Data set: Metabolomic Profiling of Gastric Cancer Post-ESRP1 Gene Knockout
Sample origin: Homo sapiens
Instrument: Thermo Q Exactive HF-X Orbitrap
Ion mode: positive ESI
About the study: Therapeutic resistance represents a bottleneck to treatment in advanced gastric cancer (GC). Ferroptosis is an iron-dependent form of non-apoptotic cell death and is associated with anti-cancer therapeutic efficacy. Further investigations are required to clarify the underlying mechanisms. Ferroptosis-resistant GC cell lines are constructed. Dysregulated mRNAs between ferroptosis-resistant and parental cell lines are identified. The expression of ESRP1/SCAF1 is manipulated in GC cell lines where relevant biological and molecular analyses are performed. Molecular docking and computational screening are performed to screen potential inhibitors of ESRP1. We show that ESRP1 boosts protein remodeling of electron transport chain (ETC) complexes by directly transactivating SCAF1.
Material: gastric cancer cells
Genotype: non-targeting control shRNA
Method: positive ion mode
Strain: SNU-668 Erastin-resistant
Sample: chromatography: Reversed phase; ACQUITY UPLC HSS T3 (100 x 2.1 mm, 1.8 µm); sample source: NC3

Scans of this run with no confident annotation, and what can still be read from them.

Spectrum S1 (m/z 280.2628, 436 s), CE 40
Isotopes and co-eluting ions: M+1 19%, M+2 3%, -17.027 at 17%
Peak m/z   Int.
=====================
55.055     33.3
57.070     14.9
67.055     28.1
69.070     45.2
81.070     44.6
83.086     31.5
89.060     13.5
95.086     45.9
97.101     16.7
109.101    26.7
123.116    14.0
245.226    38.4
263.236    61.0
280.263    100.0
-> Ion formula C18H34NO+; adduct and structure open. Class: Fatty Acyls.
Peak formulas, by exact mass: 280.263 C18H34NO+ (precursor); 245.226 C18H29+ (loss of H2O + NH3); 123.116 C9H15+ (loss of C9H19NO); 109.101 C8H13+ (loss of C10H21NO); 97.101 C7H13+ (loss of C11H21NO); 95.086 C7H11+ (loss of C11H23NO); 83.086 C6H11+ (loss of C12H23NO); 81.070 C6H9+ (loss of C12H25NO); 69.070 C5H9+; 67.055 C5H7+; 57.070 C4H9+; 55.055 C4H7+

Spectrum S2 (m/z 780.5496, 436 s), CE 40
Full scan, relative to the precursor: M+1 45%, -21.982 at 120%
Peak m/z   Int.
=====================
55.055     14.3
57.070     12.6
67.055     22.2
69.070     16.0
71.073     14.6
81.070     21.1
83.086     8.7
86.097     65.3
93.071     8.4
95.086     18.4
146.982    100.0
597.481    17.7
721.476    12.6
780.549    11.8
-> Likely formula C42H80NO8P ([M+Na]+, ion C42H80NNaO8P+). Class: Glycerophospholipids.
Peak formulas, by exact mass: 780.549 C42H80NNaO8P+ (precursor); 146.982 C2H5NaO4P+; 95.086 C7H11+; 93.071 C7H9+; 86.097 C5H12N+; 83.086 C6H11+; 81.070 C6H9+; 69.070 C5H9+; 67.055 C5H7+; 57.070 C4H9+; 55.055 C4H7+

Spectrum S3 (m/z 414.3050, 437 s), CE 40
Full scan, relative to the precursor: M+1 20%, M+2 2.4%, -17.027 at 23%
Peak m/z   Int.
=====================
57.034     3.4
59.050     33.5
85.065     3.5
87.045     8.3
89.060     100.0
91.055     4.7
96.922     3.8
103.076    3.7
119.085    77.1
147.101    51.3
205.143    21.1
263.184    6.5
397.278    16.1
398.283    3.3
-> Likely formula C19H40O8 ([M+NH4]+, ion C19H44NO8+).
Peak formulas, by exact mass: 205.143 C10H21O4+; 147.101 C7H15O3+; 119.085 C9H11+; 91.055 C7H7+; 89.060 C4H9O2+; 87.045 C4H7O2+; 59.050 C3H7O+

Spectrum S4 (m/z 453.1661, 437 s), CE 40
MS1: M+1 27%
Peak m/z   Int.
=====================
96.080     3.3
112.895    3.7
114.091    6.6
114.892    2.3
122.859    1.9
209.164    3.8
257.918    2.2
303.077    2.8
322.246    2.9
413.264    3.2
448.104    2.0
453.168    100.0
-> Best ion formula, uncertain: C24H30KO6+. This ion alone may not settle the call.

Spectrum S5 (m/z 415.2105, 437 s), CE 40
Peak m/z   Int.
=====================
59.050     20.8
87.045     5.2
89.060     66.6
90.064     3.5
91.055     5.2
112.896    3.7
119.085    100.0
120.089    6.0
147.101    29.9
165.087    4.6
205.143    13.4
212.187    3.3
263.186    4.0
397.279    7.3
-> Best ion formula, uncertain: C24H31O6+. The spectrum may be mixed.
Peak formulas, by exact mass: 205.143 C10H21O4+; 147.101 C7H15O3+; 119.085 C9H11+; 91.055 C7H7+; 87.045 C4H7O2+; 59.050 C3H7O+

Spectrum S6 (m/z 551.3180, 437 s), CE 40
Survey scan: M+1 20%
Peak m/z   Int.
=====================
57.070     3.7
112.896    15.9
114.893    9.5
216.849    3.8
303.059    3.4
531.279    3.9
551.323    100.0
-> Ion formula C25H52KO10+; adduct and structure open. This ion alone may not settle the call.

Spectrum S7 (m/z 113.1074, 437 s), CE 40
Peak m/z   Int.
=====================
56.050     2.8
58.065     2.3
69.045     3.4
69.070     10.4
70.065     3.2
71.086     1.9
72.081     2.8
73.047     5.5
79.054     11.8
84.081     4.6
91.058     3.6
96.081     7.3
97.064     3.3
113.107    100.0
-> Likely formula C6H12N2 ([M+H]+, ion C6H13N2+). The spectrum may be mixed.
Peak formulas, by exact mass: 113.107 C6H13N2+ (precursor); 96.081 C6H10N+ (loss of NH3); 84.081 C5H10N+ (loss of CH3N); 72.081 C4H10N+ (loss of C2H3N); 71.086 C5H11+ (loss of CH2N2); 70.065 C4H8N+ (loss of C2H5N); 69.070 C5H9+ (loss of CH4N2); 69.045 C3H5N2+ (loss of C3H8); 58.065 C3H8N+ (loss of C3H5N); 56.050 C3H6N+ (loss of C3H7N)

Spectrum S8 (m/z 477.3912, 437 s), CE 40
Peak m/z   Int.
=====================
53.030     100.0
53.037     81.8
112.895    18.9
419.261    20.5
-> Best ion formula, uncertain: C28H54NaO4+. This ion alone may not settle the call. The spectrum may be mixed.

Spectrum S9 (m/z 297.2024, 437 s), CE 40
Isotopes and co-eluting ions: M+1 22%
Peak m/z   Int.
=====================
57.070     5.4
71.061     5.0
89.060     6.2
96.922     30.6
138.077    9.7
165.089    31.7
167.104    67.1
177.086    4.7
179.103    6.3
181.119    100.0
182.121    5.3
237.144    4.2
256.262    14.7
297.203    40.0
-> Low-mass fragments fit 138.077 C5H8N5+, 89.060 C4H9O2+, 71.061 C3H7N2+, 57.070 C4H9+. Formula candidates: C13H25N6O2+ (63% of fragment height). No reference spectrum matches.

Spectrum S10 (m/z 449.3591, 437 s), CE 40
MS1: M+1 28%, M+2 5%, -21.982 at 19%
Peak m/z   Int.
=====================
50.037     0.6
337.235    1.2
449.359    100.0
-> Likely formula C26H50O4 ([M+Na]+, ion C26H50NaO4+). Class: Fatty Acyls.
Possible structures for C26H50O4 [M+Na]+ (probability): bis (2ethylhexyl) sebacate, CCCCC(CC)COC(=O)CCCCCCCCC(=O)OCC(CC)CCCC (0.16); Dioctyl sebacate, CCCCCCCCOC(=O)CCCCCCCCC(=O)OCCCCCCCC (0.12); bis(6-methylheptyl) decanedioate, CC(C)CCCCCOC(=O)CCCCCCCCC(=O)OCCCCCC(C)C (0.07); none of these (0.65)
Peak formulas, by exact mass: 449.359 C26H50NaO4+ (precursor); 337.235 C18H34NaO4+ (loss of C8H16)

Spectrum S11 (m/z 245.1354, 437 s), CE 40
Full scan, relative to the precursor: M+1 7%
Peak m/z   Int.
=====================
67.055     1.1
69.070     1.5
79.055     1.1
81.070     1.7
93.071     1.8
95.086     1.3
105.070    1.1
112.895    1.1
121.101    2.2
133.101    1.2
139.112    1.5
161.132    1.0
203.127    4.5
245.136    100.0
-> Low-mass fragments fit 133.101 C10H13+, 121.101 C9H13+, 105.070 C8H9+, 95.086 C7H11+, 93.071 C7H9+, 81.070 C6H9+, 79.055 C6H7+, 69.070 C5H9+, 67.055 C5H7+. Formula candidates: C10H22NaO5+ (83% of fragment height). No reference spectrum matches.

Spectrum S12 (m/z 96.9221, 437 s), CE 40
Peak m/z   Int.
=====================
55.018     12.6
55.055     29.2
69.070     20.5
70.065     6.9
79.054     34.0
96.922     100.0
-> No confident formula. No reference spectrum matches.

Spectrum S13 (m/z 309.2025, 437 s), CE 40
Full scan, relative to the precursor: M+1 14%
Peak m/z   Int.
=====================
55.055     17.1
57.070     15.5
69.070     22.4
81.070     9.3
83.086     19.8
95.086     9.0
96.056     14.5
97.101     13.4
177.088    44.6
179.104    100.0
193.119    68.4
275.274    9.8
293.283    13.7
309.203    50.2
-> Best ion formula, uncertain: C16H30NaO4+. This spectrum alone may not be enough to confirm it.
Peak formulas, by exact mass: 309.203 C16H30NaO4+ (precursor); 193.119 C10H18NaO2+ (loss of C6H12O2); 179.104 C9H16NaO2+ (loss of C7H14O2); 177.088 C9H14NaO2+ (loss of C7H16O2); 97.101 C7H13+; 95.086 C7H11+; 83.086 C6H11+; 81.070 C6H9+; 69.070 C5H9+; 57.070 C4H9+; 55.055 C4H7+

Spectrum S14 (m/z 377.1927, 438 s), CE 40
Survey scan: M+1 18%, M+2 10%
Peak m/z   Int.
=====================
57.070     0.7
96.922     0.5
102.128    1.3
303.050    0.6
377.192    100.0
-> Ion formula C16H34KO7+; adduct and structure open. This ion alone may not settle the call.

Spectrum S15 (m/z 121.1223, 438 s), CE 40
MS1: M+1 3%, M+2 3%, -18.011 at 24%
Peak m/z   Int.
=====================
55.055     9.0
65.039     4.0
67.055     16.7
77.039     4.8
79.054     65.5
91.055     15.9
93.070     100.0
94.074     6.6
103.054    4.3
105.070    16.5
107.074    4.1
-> No confident formula. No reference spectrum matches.
